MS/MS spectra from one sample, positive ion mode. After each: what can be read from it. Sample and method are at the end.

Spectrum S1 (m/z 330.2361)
(100.967, 70), (105.031, 292), (147.048, 83), (149.059, 999) = C9H9O2+ loss of C7H23N3O2, (150.058, 192), (151.073, 103), (167.035, 167) = C8H7O4+ loss of C8H25N3, (167.138, 72), (171.145, 167), (181.049, 139) = C9H9O4+ loss of C7H23N3, (185.164, 83) = C10H21N2O+ loss of C6H11NO3, (199.143, 120) = C10H19N2O2+ loss of C6H13NO2, (211.029, 75), (213.159, 83) = C11H21N2O2+ loss of C5H11NO2, (267.140, 72), (311.089, 70), (321.160, 72), (328.147, 81)
Result: Ion C16H32N3O4+, likely [M+H]+ of C16H31N3O4; structure open. This scan alone may not settle the call. RT = 2.5 min

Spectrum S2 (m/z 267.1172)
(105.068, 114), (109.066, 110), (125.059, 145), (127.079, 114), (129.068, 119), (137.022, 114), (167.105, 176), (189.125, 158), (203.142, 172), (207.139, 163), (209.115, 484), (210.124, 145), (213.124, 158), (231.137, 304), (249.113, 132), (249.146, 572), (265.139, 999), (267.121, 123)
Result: Ion formula probably C12H20NaO5+. This ion alone may not settle the call. RT = 3.1 min

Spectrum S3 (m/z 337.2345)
(105.069, 205) = C8H9+, (133.101, 91) = C10H13+, (151.075, 91) = C9H11O2+ loss of C11H22O2, (159.111, 99), (173.133, 137) = C13H17+ loss of C7H16O4, (189.124, 103) = C13H17O+ loss of C7H16O3, (193.121, 91) = C12H17O2+ loss of C8H16O2, (199.145, 95), (218.135, 95), (221.149, 125), (233.146, 133), (259.163, 194), (283.203, 194) = C20H27O+ loss of 3 H2O, (284.210, 114), (301.216, 725) = C20H29O2+ loss of 2 H2O, (319.225, 277) = C20H31O3+ loss of H2O, (321.099, 129), (335.181, 999)
Result: Ion formula probably C20H33O4+. RT = 3.8 min

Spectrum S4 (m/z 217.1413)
(97.098, 130), (107.084, 418) = C8H11+ loss of C3H10O4, (109.101, 204) = C8H13+ loss of C3H8O4, (125.095, 999) = C8H13O+ loss of C3H8O3, (135.079, 220) = C9H11O+ loss of C2H10O3, (143.103, 161), (153.089, 223) = C9H13O2+ loss of C2H8O2, (156.109, 87), (171.101, 204) = C9H15O3+ loss of C2H6O, (171.136, 374) = C10H19O2+ loss of CH2O2, (172.141, 111), (173.120, 170), (177.085, 102), (183.098, 136), (189.111, 145) = C9H17O4+ loss of C2H4, (199.132, 201) = C11H19O3+ loss of H2O, (200.134, 121), (217.141, 517) = C11H21O4+ (precursor)
Result: Ion formula probably C11H21O4+. RT = 4.2 min.
Structure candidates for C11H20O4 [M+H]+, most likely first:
- 31% azelaic acid monoethyl ester, CCOC(=O)CCCCCCCC(=O)O
- 69% not listed

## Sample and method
Source: Homo sapiens
Instrument: maXis
Study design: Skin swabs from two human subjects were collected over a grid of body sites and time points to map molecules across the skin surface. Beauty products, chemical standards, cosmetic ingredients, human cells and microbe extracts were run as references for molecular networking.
Material: skin swab
Project: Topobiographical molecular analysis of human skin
